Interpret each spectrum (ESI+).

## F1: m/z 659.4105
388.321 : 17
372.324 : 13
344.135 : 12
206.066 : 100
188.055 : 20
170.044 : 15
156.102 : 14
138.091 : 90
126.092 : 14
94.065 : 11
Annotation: Small ions: 170.044 C7H8NO4+, 138.091 C8H12NO+, 126.092 C7H12NO+, 94.065 C6H8N+. It comes off at 17.7 min.

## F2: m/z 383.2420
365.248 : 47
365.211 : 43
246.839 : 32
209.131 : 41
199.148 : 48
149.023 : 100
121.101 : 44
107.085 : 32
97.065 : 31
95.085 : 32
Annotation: Ion formula probably C21H35O6+. A better scan would help confirm this. It comes off at 17.8 min.

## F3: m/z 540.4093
255.097 : 7
254.111 : 7
157.122 : 92 "C9H17O2+"
117.090 : 20 "C6H13O2+"
115.075 : 75 "C6H11O2+"
99.080 : 41 "C6H11O+"
97.064 : 17 "C6H9O+"
81.069 : 21 "C6H9+"
59.049 : 43 "C3H7O+"
57.033 : 100 "C3H5O+"
Annotation: C27H58NO9+; most likely C27H54O9 as [M+NH4]+. No structure assigned. Class: Organooxygen compounds. (p = 0.89). It comes off at 17.8 min.
Chance of each structure for C27H54O9 [M+NH4]+: C=CCOCC(C)OCC(C)OCC(C)OCC(C)OCC(C)OCC(C)OCC(C)OCC(C)O (in silico) 0.19; C=CCOC(C)COC(C)COC(C)COC(C)COC(C)COC(C)COC(C)COC(C)CO (in silico) 0.03; other 0.78

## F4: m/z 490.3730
490.373 : 45 "C26H52NO7+ precursor"
472.245 : 12
410.291 : 6
392.275 : 2
336.253 : 3
318.242 : 4
132.102 : 29 "C6H14NO2+"
104.107 : 100 "C5H14NO+"
86.096 : 4 "C5H12N+"
Annotation: [M+H]+ of C26H51NO7; probably LDGCC 16:0, CCCCCCCCCCCCCCCC(=O)OCC(O)COC(OCC[N+](C)(C)C)C(=O)[O-] or a near isomer. (p = 0.82). It comes off at 17.8 min.
Chance of each structure for C26H51NO7 [M+H]+: LDGCC 16:0, CCCCCCCCCCCCCCCC(=O)OCC(O)COC(OCC[N+](C)(C)C)C(=O)[O-] 0.82; other 0.18

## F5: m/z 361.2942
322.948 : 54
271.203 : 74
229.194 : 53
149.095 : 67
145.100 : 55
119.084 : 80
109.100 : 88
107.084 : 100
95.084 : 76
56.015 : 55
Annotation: Ion formula probably C20H41O5+. A better scan would help confirm this. It comes off at 18.0 min.

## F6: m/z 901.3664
557.222 : 5 "C26H37O13+"
539.208 : 16 "C24H36NaO12+"
471.185 : 10 "C22H31O11+"
453.173 : 40 "C20H30NaO10+"
385.147 : 14 "C16H26NaO9+"
367.136 : 83 "C16H24NaO8+"
299.110 : 19 "C12H20NaO7+"
281.099 : 100 "C12H18NaO6+"
213.073 : 7 "C8H14NaO5+"
195.063 : 30 "C8H12NaO4+"
Annotation: [M+Na]+ of C40H62O21, probably CC(O)CC(=O)OC(C)CC(=O)OC(C)CC(=O)OC(C)CC(=O)OC(C)CC(=O)OC(C)CC(=O)OC(C)CC(=O)OC(C)CC(=O)OC(C)CC(=O)OC(C)CC(=O)O. Class: Carboxylic acids and derivatives. (p = 0.77). It comes off at 17.7 min.
Chance of each structure for C40H62O21 [M+Na]+: CC(O)CC(=O)OC(C)CC(=O)OC(C)CC(=O)OC(C)CC(=O)OC(C)CC(=O)OC(C)CC(=O)OC(C)CC(=O)OC(C)CC(=O)OC(C)CC(=O)OC(C)CC(=O)O 0.77; other 0.23

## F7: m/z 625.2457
625.245 : 9 "C28H42NaO14+ precursor"
539.210 : 13 "C24H36NaO12+"
511.259 : 3
453.172 : 34 "C20H30NaO10+"
367.136 : 87 "C16H24NaO8+"
281.099 : 100 "C12H18NaO6+"
195.062 : 31 "C8H12NaO4+"
Annotation: [M+Na]+ of C28H42O14; best candidate, uncertain: CC1CC(=O)OC(C)CC(=O)OC(C)CC(=O)OC(C)CC(=O)OC(C)CC(=O)OC(C)CC(=O)OC(C)CC(=O)O1. Class: Carboxylic acids and derivatives. (p = 0.59). It comes off at 17.9 min.
Chance of each structure for C28H42O14 [M+Na]+: CC1CC(=O)OC(C)CC(=O)OC(C)CC(=O)OC(C)CC(=O)OC(C)CC(=O)OC(C)CC(=O)OC(C)CC(=O)O1 0.59; CCC1OC(=O)C(CC)OC(=O)C(CC)OC(=O)C(CC)OC(=O)C(CC)OC(=O)C(CC)OC(=O)C(CC)OC1=O 0.06; other 0.35

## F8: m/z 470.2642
259.144 : 5 "C15H19N2O2+"
242.117 : 7 "C15H16NO2+"
214.122 : 17 "C14H16NO+"
184.133 : 7 "C10H18NO2+"
140.070 : 2
121.084 : 6
120.080 : 100 "C8H10N+"
72.080 : 13 "C4H10N+"
Annotation: Ion formula probably C26H36N3O5+. (p = 0.69). It comes off at 18.0 min.

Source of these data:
Source given for the study: environmental samples
Acquired on: Q Exactive
Study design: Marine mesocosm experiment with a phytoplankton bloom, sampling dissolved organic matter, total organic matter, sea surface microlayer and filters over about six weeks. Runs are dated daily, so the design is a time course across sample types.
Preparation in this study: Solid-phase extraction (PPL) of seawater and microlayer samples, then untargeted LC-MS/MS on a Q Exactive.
Material: dissolved organic matter
Setting: seaspray mesocosm
Extract: solid-phase extraction (PPL)
Data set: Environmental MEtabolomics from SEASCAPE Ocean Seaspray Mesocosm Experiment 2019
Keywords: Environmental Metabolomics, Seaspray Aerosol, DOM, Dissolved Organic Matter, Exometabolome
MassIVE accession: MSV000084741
